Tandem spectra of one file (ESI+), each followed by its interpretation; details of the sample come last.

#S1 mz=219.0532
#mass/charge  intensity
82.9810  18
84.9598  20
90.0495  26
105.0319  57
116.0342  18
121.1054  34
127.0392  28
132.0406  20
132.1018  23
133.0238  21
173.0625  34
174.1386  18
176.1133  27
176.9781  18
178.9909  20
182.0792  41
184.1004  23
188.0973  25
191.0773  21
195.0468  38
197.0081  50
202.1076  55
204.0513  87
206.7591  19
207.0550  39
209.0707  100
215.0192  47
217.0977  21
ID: Small ions: 116.0342 C4H6NO3+. RT 35 s.

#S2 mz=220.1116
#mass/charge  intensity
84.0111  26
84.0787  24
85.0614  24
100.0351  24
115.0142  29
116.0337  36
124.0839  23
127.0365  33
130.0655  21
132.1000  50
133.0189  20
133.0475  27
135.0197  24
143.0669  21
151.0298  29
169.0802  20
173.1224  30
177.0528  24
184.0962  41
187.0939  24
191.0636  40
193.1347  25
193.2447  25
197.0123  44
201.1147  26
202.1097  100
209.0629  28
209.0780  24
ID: Unassigned. RT 37 s.

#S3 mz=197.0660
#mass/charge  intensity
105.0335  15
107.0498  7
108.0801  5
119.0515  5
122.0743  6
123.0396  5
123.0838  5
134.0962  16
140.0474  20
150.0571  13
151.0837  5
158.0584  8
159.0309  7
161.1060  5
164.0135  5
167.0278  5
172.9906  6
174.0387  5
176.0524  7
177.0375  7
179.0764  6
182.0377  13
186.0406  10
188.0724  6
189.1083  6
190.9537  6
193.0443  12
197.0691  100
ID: Unknown. RT 37 s.

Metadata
Sample origin: Homo sapiens
Mass spectrometer: maXis
Study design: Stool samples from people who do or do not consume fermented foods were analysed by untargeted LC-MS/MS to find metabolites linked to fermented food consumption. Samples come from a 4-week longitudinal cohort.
Material: feces
Study: Danone fermentation study
Keywords: fecal, fermentation, fermented foods
Accession: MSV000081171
